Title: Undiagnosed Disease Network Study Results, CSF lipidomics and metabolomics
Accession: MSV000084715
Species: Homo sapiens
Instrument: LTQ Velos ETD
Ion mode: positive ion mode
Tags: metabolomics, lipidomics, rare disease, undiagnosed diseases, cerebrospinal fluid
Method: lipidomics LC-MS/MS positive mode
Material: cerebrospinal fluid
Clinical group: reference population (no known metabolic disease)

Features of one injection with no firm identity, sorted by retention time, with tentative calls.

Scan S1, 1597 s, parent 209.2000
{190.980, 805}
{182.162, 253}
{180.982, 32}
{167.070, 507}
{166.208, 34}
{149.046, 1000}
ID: Best ion formula, uncertain: C13H25N2+. This scan alone may not settle the call. Some main peaks are unassigned, so the spectrum may be mixed.

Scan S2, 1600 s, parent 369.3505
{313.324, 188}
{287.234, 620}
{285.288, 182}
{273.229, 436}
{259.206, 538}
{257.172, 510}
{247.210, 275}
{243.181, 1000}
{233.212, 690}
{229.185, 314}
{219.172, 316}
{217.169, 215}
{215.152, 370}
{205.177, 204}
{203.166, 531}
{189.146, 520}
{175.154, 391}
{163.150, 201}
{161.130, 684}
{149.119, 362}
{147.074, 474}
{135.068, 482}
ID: The ion is C27H45+. This scan alone may not settle the call. Some main peaks are unassigned, so the spectrum may be mixed.

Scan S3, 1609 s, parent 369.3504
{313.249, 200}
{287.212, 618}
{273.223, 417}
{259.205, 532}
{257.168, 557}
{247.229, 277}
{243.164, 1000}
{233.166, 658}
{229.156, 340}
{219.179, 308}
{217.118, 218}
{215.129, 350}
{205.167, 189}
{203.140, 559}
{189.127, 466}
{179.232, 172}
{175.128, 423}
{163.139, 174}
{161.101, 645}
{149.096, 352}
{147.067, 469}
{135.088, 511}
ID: Best ion formula, uncertain: C27H45+. This scan alone may not settle the call. Some main peaks are unassigned, so the spectrum may be mixed.

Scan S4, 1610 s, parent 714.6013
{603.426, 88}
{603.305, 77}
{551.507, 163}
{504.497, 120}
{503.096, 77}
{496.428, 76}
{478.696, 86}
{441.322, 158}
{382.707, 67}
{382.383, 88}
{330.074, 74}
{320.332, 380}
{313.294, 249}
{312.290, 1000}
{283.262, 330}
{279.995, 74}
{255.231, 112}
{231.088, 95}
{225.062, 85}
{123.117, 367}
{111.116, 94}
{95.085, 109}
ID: Best ion formula, uncertain: C45H80NO5+. This scan alone may not settle the call.

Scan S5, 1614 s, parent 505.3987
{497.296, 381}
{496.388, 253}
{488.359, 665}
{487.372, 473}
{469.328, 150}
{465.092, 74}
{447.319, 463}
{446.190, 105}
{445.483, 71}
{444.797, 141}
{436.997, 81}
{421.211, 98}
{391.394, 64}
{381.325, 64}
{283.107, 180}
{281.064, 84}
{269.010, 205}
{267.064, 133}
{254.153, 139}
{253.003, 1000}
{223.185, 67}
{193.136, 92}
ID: Best ion formula, uncertain: C30H53N2O4+. This scan alone may not settle the call.

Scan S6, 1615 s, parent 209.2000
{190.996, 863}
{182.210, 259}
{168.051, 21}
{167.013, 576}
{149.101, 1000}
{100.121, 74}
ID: Best ion formula, uncertain: C13H25N2+. This scan alone may not settle the call. Some main peaks are unassigned, so the spectrum may be mixed.

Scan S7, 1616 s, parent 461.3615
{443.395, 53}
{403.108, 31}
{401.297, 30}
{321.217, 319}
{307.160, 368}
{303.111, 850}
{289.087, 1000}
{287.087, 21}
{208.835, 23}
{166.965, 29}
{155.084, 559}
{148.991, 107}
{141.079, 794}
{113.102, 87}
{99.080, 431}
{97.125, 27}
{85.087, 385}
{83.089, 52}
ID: Best ion formula, uncertain: C29H49O4+. This scan alone may not settle the call. Some main peaks are unassigned, so the spectrum may be mixed.

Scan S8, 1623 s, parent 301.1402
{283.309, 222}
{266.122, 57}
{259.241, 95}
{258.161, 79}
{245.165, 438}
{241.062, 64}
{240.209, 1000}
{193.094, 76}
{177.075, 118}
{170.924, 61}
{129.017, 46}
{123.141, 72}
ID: Best ion formula, uncertain: C16H22NaO4+. This ion alone may not settle the call.

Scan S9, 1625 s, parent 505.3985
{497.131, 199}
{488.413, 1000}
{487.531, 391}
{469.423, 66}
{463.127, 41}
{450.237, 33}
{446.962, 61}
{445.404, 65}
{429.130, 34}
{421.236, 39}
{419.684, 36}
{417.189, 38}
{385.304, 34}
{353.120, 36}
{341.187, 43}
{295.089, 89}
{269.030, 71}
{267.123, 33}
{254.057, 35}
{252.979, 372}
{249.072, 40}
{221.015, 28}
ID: Best ion formula, uncertain: C30H53N2O4+. This scan alone may not settle the call. Some main peaks are unassigned, so the spectrum may be mixed.

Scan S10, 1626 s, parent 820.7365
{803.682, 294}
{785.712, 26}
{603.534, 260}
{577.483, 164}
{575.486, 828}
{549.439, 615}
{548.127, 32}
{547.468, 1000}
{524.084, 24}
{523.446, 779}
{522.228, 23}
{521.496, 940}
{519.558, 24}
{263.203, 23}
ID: Fragment formulas: 603.534 C39H71O4+, 577.483 C36H65O5+. Best ion formula, uncertain: C51H98NO6+.

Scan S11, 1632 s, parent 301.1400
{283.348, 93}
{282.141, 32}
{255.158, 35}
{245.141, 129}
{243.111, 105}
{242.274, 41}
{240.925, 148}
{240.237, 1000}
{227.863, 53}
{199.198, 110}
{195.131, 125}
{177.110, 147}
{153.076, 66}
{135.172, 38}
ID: Best ion formula, uncertain: C16H22NaO4+. This scan alone may not settle the call.

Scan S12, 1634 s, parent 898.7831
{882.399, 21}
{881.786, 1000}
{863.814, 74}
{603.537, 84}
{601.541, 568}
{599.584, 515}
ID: Best ion formula, uncertain: C57H104NO6+.

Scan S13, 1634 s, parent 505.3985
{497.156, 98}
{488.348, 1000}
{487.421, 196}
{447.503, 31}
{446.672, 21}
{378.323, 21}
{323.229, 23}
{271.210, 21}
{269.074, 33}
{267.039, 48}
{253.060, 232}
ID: Best ion formula, uncertain: C30H53N2O4+. This scan alone may not settle the call. Some main peaks are unassigned, so the spectrum may be mixed.

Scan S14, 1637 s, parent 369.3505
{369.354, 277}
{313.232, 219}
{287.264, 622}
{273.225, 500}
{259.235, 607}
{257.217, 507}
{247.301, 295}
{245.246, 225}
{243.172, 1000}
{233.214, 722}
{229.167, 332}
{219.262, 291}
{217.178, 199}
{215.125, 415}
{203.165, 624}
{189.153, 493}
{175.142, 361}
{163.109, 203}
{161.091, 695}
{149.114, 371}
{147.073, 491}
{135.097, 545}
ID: The ion is C27H45+. This scan alone may not settle the call. Some main peaks are unassigned, so the spectrum may be mixed.

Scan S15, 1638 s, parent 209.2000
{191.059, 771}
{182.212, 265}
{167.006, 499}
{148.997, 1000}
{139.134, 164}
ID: Best ion formula, uncertain: C13H25N2+. This scan alone may not settle the call. Some main peaks are unassigned, so the spectrum may be mixed.

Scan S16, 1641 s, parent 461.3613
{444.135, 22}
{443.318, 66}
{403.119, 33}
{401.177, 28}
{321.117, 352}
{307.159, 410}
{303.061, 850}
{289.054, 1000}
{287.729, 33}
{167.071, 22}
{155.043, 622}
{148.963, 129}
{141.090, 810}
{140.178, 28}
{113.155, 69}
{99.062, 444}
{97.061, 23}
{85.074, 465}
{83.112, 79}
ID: The ion is C29H49O4+. This scan alone may not settle the call. Some main peaks are unassigned, so the spectrum may be mixed.

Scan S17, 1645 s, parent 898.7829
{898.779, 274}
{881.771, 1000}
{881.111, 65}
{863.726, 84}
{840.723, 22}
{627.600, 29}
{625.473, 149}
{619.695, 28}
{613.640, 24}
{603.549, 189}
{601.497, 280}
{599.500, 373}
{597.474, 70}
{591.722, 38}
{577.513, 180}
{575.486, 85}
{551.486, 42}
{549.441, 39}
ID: Best ion formula, uncertain: C57H104NO6+. Some main peaks are unassigned, so the spectrum may be mixed.

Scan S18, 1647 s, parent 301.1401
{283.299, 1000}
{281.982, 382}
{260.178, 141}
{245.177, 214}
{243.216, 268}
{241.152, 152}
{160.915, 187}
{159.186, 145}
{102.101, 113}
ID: Best ion formula, uncertain: C16H22NaO4+. This scan alone may not settle the call.

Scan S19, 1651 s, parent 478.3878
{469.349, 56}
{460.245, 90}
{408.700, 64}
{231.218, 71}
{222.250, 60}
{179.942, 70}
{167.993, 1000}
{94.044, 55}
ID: Best ion formula, uncertain: C29H52NO4+. This ion alone may not settle the call. Some main peaks are unassigned, so the spectrum may be mixed.

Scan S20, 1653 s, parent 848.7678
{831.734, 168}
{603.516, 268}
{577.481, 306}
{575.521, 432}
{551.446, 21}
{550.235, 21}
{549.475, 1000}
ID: Best ion formula, uncertain: C53H102NO6+.

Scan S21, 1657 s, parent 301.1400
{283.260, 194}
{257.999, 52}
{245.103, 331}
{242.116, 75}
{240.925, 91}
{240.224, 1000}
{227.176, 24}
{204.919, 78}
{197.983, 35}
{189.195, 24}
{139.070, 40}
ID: Best ion formula, uncertain: C16H22NaO4+. This scan alone may not settle the call.

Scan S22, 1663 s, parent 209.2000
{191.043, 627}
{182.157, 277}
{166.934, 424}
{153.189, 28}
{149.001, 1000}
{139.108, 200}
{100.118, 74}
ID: Best ion formula, uncertain: C13H25N2+. This scan alone may not settle the call. Some main peaks are unassigned, so the spectrum may be mixed.
